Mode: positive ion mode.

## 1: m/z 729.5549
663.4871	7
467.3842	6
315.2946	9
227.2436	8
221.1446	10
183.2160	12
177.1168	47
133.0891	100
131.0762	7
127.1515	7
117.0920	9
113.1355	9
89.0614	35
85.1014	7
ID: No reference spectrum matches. No formula scored well. Small ions: 89.0614 C4H9O2+, 85.1014 C6H13+. Possible markers: 89.0614 (polyethylene glycol unit). It comes off at 7.4 min.

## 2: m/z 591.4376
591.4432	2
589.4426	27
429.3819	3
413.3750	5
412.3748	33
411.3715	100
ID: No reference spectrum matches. Candidate ion formulas, none certain: C32H64O7P+, score 0.21. Losses from the precursor: C6H12O6 to 411.3715. It comes off at 8.0 min.

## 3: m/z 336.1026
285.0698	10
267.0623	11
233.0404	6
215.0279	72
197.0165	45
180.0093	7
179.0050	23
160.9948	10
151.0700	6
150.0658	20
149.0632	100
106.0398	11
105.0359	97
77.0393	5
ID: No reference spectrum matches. Candidate ion formulas, none certain: C15H18N3O4S+, score 0.69. The first would be C15H17N3O4S as [M+H]+. Under C15H18N3O4S+: main product ions: 233.0404 C11H9N2O2S+, 215.0279 C11H7N2OS+, 149.0632 C6H13O2S+, 77.0393 C6H5+. It comes off at 6.1 min.

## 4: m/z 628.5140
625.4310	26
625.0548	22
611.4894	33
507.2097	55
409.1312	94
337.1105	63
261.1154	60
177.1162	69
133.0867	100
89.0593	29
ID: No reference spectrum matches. No formula scored well. Losses from the precursor: NH3 to 611.4894. Small ions: 89.0593 C4H9O2+. Possible markers: 89.0593 (polyethylene glycol unit). It comes off at 7.8 min.

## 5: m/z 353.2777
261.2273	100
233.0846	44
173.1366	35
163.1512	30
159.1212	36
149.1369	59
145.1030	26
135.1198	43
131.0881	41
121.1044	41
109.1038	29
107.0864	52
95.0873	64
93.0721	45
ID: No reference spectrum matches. No formula scored well. Small ions: 107.0864 C8H11+, 95.0873 C7H11+. It comes off at 6.2 min.

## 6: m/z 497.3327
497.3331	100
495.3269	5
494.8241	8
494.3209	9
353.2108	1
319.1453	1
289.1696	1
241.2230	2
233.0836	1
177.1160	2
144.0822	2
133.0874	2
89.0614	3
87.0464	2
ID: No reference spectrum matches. No formula scored well. Small ions: 89.0614 C4H9O2+. Possible markers: 89.0614 (polyethylene glycol unit). It comes off at 7.2 min.

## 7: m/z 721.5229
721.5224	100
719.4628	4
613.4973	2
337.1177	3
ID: Best ion formula, uncertain: C40H74NaO9+. This ion alone may not settle the call. It comes off at 7.8 min.

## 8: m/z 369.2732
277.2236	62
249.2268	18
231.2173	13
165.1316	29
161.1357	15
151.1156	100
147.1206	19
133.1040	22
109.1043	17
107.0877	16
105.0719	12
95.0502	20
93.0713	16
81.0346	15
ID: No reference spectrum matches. No formula scored well. Small ions: 93.0713 C7H9+. It comes off at 6.4 min.

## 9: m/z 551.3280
551.3289	100	precursor
549.3881	5
549.3309	6
495.2645	5	C29H36FN2O4+ (loss of C4H8)
478.2545	3
477.2556	13	C29H34FN2O3+ (loss of C4H10O)
452.2783	2
451.2656	3
449.2596	7
337.1149	2
ID: C33H44FN2O4+; most likely C33H43FN2O4 as [M+H]+. No structure assigned. A better scan would help confirm this. It comes off at 8.4 min.
Chance of each structure for C33H43FN2O4 [M+H]+: Cc1nc2c(cc(C3CCC(C)(C)CC3)n2C)c(-c2cc(F)c3c(c2C)CCCO3)c1C(OC(C)(C)C)C(=O)O (27%) | something else (73%)

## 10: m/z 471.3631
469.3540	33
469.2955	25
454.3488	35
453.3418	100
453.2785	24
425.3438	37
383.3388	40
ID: Best ion formula, uncertain: C29H47N2O3+. A better scan would help confirm this. It comes off at 7.9 min.

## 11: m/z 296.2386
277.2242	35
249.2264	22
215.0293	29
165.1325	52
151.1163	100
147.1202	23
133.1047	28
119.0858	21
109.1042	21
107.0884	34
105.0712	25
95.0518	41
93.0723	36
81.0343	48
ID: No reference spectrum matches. No formula scored well. It comes off at 6.8 min.

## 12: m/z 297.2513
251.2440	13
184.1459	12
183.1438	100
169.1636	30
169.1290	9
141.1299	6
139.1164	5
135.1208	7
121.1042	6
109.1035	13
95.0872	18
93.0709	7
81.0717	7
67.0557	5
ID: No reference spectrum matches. No formula scored well. Losses from the precursor: CH2O2 to 251.2440. Small ions: 95.0872 C7H11+, 93.0709 C7H9+, 81.0717 C6H9+, 67.0557 C5H7+. It comes off at 7.1 min.

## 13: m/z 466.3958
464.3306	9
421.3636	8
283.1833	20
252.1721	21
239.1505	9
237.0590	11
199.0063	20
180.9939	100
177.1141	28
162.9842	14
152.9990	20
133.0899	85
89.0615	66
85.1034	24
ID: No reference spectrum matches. No formula scored well. Small ions: 89.0615 C4H9O2+. Possible markers: 89.0615 (polyethylene glycol unit). It comes off at 7.5 min.

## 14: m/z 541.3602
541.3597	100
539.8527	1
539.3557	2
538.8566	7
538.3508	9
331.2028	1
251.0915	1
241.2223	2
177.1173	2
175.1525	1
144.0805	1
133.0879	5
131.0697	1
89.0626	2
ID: Best ion formula, uncertain: C26H53O11+. The call may need more than this one scan. It comes off at 7.2 min.

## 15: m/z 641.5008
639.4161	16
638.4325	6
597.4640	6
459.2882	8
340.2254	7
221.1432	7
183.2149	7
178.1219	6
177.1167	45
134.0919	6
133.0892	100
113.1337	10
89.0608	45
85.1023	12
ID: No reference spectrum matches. No formula scored well. Small ions: 113.1337 C8H17+, 89.0608 C4H9O2+, 85.1023 C6H13+. Possible markers: 89.0608 (polyethylene glycol unit). It comes off at 7.3 min.

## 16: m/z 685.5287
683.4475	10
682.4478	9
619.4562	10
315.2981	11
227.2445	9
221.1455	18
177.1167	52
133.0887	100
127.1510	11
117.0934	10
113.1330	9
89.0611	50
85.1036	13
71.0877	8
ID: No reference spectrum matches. No formula scored well. Small ions: 113.1330 C8H17+, 89.0611 C4H9O2+. Possible markers: 89.0611 (polyethylene glycol unit). It comes off at 7.3 min.

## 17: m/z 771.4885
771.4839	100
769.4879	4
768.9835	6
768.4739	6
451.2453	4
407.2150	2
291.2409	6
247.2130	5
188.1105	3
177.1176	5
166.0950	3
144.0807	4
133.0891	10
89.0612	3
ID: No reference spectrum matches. No formula scored well. Small ions: 89.0612 C4H9O2+. Possible markers: 89.0612 (polyethylene glycol unit). It comes off at 6.9 min.

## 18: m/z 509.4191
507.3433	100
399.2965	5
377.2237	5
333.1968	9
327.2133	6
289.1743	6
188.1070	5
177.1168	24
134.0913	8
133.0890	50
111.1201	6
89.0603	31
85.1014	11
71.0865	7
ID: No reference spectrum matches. No formula scored well. Small ions: 89.0603 C4H9O2+, 85.1014 C6H13+, 71.0865 C5H11+. Possible markers: 89.0603 (polyethylene glycol unit). It comes off at 7.3 min.

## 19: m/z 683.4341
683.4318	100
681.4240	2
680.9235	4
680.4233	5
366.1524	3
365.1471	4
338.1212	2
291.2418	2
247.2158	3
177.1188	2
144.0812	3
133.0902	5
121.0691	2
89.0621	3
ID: Best ion formula, uncertain: C35H64NaO11+. A better scan would help confirm this. It comes off at 7.0 min.

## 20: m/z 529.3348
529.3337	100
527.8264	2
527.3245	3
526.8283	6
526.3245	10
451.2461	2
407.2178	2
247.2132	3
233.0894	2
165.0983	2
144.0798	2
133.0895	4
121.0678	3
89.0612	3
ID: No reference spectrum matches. No formula scored well. Small ions: 89.0612 C4H9O2+. Possible markers: 89.0612 (polyethylene glycol unit). It comes off at 7.0 min.

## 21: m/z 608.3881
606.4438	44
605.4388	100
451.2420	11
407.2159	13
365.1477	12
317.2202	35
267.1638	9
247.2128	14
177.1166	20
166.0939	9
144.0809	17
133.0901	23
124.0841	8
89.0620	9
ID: Best ion formula, uncertain: C26H58NO14+. A better scan would help confirm this. It comes off at 6.9 min.

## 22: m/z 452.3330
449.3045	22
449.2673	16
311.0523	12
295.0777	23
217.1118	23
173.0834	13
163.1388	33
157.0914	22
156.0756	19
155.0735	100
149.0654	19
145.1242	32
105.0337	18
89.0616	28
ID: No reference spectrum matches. No formula scored well. Small ions: 145.1242 C8H17O2+, 89.0616 C4H9O2+. Possible markers: 89.0616 (polyethylene glycol unit). It comes off at 6.7 min.

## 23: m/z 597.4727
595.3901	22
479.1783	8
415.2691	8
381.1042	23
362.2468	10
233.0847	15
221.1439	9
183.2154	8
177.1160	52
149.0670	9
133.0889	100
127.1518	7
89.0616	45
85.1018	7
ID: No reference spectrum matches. No formula scored well. Small ions: 89.0616 C4H9O2+, 85.1018 C6H13+. Possible markers: 89.0616 (polyethylene glycol unit). It comes off at 7.3 min.

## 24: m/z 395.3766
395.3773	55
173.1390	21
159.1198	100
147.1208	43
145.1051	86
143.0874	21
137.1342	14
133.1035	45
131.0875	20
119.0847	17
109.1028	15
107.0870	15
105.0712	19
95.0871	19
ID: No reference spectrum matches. No formula scored well. Small ions: 137.1342 C10H17+, 109.1028 C8H13+, 107.0870 C8H11+, 95.0871 C7H11+. It comes off at 7.8 min.

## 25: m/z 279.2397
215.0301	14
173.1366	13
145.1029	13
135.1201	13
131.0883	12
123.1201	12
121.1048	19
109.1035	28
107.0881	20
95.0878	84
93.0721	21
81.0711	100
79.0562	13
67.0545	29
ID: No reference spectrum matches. No formula scored well. Small ions: 79.0562 C6H7+. It comes off at 6.6 min.

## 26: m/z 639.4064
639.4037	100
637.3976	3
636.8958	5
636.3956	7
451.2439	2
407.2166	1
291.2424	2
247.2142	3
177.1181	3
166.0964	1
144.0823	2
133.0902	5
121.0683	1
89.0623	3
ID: Best ion formula, uncertain: C33H60NaO10+. A better scan would help confirm this. It comes off at 7.0 min.

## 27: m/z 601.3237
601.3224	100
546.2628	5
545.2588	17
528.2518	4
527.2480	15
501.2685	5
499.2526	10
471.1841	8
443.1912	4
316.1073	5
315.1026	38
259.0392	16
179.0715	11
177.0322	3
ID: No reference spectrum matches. Candidate ion formulas, none certain: C30H49O12+, score 0.36. Losses from the precursor: C4H8 to 545.2588. It comes off at 8.2 min.

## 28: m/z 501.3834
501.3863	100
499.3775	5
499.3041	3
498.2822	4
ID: Best ion formula, uncertain: C32H51O4+. What was isolated is the M+2 isotope of that ion. It comes off at 8.1 min.

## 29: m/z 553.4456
551.3696	55
550.3715	7
527.3292	7
519.3452	7
371.2442	12
333.1996	15
327.2126	9	C13H31N2O7+
318.2164	8
221.1427	11
177.1158	34
133.0888	100
117.0915	8	C6H13O2+
97.1035	9
89.0616	45
ID: Best ion formula, uncertain: C28H61N2O8+. This ion alone may not settle the call. It comes off at 7.3 min.

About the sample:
Source: Homo sapiens
Instrument: maXis
Preparation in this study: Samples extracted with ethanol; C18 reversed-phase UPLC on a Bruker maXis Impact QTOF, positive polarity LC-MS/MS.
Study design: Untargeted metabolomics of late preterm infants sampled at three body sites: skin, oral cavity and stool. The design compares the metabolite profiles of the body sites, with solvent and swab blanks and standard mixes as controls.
Material: skin swab
Method: C18 RP-UPLC maXis Impact positive mode
Clinical group: healthy late preterm infant
